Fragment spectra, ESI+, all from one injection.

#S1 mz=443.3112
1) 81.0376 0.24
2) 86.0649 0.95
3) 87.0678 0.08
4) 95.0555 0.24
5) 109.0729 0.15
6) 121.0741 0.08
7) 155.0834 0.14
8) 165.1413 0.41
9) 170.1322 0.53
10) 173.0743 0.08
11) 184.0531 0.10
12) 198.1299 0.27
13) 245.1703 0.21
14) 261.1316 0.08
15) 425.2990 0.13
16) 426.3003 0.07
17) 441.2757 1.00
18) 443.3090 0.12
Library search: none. Formula: undetermined. Losses from the precursor: H2O to 425.2990. Eluted at 4.3 min.

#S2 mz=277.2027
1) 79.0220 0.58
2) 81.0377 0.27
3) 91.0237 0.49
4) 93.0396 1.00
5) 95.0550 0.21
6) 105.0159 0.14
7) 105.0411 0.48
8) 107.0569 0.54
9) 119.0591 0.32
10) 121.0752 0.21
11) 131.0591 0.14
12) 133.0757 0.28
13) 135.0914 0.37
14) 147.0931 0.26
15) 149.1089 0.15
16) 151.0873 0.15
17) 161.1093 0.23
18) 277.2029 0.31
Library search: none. Formula: undetermined. By mass alone: 135.0914 C8H11N2+, 133.0757 C8H9N2+, 121.0752 C7H9N2+. Eluted at 5.2 min.

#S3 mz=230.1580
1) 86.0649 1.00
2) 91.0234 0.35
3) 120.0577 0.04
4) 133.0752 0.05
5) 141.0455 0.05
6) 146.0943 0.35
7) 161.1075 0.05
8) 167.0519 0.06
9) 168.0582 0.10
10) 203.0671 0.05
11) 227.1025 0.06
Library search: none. Formula: undetermined. Eluted at 4.1 min.

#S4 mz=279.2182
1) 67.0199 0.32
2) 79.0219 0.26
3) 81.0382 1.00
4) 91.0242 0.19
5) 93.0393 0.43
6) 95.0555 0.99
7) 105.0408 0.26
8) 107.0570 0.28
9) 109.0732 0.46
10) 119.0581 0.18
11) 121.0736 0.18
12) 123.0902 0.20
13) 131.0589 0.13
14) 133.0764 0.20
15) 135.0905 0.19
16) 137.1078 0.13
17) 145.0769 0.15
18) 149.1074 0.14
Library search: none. Formula: undetermined. By mass alone: 149.1074 C9H13N2+, 137.1078 C8H13N2+, 133.0764 C8H9N2+. Eluted at 4.9 min.

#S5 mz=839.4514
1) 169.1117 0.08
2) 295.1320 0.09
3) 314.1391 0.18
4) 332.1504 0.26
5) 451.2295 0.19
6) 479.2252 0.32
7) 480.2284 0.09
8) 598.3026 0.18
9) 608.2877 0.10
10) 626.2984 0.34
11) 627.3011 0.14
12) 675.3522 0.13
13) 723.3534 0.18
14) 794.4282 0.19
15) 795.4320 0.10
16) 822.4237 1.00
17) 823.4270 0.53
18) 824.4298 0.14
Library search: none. Formula: undetermined. Losses from the precursor: NH3 to 822.4237, CH3NO to 794.4282. Eluted at 4.4 min.

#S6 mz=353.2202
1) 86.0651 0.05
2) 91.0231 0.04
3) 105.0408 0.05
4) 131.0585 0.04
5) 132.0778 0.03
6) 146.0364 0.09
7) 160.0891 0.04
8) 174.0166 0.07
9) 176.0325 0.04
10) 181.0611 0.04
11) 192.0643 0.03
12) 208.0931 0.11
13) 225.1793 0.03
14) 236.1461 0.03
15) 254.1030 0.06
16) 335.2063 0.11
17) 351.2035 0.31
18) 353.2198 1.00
Tentative composition C20H30N2NaO2+. This scan alone may not settle the call. Eluted at 4.1 min.

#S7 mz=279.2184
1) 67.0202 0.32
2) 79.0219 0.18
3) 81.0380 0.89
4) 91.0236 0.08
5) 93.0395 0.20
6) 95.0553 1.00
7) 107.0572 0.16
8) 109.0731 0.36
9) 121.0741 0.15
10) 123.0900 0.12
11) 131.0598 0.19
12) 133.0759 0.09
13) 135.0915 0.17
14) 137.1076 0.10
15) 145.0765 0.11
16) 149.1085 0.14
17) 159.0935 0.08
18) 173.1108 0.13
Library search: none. Formula: undetermined. By mass alone: 137.1076 C8H13N2+, 135.0915 C8H11N2+, 133.0759 C8H9N2+. Eluted at 5.0 min.

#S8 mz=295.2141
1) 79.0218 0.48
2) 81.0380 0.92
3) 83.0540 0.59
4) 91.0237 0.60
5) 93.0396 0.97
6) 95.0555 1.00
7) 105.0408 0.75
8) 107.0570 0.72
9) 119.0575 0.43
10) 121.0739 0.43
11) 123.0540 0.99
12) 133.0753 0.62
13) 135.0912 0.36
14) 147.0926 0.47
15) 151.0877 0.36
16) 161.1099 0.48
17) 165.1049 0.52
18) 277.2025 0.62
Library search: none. Formula: undetermined. Losses from the precursor: H2O to 277.2025. By mass alone: 135.0912 C8H11N2+, 133.0753 C8H9N2+. Eluted at 4.6 min.

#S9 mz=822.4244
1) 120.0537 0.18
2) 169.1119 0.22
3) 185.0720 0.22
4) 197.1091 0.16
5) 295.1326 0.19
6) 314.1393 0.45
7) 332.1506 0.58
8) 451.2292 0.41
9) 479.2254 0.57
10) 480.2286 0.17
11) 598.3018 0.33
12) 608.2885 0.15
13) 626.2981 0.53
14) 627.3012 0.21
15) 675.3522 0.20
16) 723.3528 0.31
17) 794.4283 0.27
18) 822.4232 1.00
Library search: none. Formula: undetermined. Losses from the precursor: CO to 794.4283. Eluted at 4.3 min.

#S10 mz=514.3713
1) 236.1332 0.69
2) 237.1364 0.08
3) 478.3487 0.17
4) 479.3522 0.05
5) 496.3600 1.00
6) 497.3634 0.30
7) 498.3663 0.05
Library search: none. Formula: undetermined. Losses from the precursor: H2O to 496.3600, 2 H2O to 478.3487. Eluted at 4.4 min.

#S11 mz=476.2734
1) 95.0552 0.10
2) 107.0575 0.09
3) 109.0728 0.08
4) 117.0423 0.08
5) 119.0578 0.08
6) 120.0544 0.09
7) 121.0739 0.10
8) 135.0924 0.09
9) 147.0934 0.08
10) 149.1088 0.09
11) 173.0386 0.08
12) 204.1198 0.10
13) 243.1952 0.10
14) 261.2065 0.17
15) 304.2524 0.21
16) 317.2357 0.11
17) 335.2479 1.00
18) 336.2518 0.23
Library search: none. Formula: undetermined. Eluted at 4.2 min.

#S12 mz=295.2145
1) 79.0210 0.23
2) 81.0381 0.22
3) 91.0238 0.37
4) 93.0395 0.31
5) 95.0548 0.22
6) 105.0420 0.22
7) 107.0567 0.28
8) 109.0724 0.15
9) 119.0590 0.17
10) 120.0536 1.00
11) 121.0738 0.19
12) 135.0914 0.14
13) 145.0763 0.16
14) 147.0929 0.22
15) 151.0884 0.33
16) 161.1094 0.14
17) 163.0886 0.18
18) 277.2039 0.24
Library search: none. Formula: undetermined. Losses from the precursor: H2O to 277.2039. By mass alone: 145.0763 C9H9N2+, 135.0914 C8H11N2+. Eluted at 4.2 min.

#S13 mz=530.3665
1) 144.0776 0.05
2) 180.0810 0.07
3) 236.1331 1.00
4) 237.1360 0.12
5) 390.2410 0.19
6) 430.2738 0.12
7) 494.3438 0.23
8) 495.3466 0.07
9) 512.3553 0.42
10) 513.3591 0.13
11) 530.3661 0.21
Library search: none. Formula: undetermined. Losses from the precursor: H2O to 512.3553, 2 H2O to 494.3438. Eluted at 4.0 min.

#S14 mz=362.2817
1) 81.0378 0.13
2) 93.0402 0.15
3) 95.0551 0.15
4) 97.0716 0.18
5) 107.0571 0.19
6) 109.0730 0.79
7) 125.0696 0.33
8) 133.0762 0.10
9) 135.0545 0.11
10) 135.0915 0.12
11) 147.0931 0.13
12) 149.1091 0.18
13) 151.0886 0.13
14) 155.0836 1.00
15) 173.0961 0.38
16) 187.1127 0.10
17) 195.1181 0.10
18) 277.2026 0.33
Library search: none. Formula: undetermined. By mass alone: 135.0915 C8H11N2+, 133.0762 C8H9N2+. Eluted at 4.3 min.

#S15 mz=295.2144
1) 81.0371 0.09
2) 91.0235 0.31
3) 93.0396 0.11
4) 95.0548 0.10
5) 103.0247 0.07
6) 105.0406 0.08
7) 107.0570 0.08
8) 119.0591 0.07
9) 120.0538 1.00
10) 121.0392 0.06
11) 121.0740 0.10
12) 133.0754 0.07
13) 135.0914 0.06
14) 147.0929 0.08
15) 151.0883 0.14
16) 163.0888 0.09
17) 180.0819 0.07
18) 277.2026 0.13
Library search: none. Formula: undetermined. Losses from the precursor: H2O to 277.2026. By mass alone: 135.0914 C8H11N2+, 133.0754 C8H9N2+. Eluted at 4.2 min.

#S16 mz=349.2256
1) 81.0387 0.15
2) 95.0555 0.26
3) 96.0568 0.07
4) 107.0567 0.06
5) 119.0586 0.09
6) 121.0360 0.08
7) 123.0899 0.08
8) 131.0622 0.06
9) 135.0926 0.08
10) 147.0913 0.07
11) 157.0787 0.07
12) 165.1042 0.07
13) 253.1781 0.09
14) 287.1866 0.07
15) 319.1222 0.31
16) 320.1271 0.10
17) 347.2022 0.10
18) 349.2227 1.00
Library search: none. Formula: undetermined. By mass alone: 147.0913 C9H11N2+. Eluted at 5.2 min.

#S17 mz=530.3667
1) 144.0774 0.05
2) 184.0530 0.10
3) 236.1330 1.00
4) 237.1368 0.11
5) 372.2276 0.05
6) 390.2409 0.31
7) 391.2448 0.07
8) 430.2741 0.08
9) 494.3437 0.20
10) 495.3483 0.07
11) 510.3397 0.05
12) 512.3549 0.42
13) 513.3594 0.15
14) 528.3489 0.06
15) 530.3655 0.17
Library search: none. Formula: undetermined. Losses from the precursor: H2O to 512.3549, 2 H2O to 494.3437. Eluted at 4.1 min.

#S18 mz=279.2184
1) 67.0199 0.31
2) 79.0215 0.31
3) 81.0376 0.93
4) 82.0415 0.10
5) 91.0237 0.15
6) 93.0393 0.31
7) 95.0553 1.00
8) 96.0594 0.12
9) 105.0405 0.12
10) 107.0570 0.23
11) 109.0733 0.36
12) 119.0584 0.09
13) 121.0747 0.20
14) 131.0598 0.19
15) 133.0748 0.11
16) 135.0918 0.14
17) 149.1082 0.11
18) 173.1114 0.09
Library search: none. Formula: undetermined. By mass alone: 135.0918 C8H11N2+. Eluted at 5.1 min.

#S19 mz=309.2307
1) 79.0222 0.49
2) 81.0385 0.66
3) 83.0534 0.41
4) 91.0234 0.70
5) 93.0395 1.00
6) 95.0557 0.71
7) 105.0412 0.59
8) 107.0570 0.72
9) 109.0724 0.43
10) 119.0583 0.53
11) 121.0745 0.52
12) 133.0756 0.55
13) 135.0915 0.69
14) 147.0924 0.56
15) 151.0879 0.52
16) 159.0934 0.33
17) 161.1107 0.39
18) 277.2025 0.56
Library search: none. Formula: undetermined. By mass alone: 135.0915 C8H11N2+, 133.0756 C8H9N2+. Eluted at 4.7 min.

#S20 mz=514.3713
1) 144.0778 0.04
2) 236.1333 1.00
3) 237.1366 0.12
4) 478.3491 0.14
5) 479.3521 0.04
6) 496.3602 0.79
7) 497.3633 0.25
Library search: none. Formula: undetermined. Losses from the precursor: H2O to 496.3602, 2 H2O to 478.3491. Eluted at 4.3 min.

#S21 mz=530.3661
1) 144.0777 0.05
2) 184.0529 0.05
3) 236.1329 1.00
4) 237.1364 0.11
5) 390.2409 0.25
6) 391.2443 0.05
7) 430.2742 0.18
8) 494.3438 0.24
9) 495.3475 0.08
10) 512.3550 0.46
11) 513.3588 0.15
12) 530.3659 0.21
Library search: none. Formula: undetermined. Losses from the precursor: H2O to 512.3550, 2 H2O to 494.3438. Eluted at 4.1 min.

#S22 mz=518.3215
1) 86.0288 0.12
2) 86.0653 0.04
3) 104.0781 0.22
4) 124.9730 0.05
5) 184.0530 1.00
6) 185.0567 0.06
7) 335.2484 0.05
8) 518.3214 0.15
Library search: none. Ranked ion formulas (unconfirmed): C24H50NNaO7P+ (score 0.66, explains 69%). If right, neutral C24H50NO7P, [M+Na]+. Eluted at 4.2 min.

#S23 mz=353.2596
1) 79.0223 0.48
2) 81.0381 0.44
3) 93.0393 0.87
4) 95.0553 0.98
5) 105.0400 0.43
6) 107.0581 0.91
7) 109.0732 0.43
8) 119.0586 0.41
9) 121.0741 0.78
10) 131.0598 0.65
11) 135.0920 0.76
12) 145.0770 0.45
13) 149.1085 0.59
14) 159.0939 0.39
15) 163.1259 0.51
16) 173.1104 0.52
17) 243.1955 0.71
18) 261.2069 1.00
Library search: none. Formula: undetermined. By mass alone: 135.0920 C8H11N2+, 131.0598 C8H7N2+. Eluted at 4.8 min.

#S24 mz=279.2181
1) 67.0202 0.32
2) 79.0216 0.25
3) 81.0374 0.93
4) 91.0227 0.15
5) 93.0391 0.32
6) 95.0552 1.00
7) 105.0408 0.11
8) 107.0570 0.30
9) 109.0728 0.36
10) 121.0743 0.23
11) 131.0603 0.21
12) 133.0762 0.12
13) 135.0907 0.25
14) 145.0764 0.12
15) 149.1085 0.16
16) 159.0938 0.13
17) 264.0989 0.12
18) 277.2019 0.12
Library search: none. Formula: undetermined. By mass alone: 133.0762 C8H9N2+. Eluted at 5.0 min.

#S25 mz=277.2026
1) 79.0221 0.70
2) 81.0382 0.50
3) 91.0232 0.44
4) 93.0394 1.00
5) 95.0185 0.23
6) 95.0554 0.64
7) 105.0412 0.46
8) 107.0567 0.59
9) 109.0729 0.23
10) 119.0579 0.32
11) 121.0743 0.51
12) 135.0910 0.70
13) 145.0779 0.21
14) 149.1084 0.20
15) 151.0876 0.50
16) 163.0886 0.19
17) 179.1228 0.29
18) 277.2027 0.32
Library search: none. Formula: undetermined. By mass alone: 135.0910 C8H11N2+. Eluted at 5.1 min.

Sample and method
Source: Amanita phalloides
Instrument: impact HD
Extract: methanol
Material: mushroom fruiting body tissue
Setting: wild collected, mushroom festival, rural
Dataset: Mount Pisgah Mushrooms 2019 Samples
Accession: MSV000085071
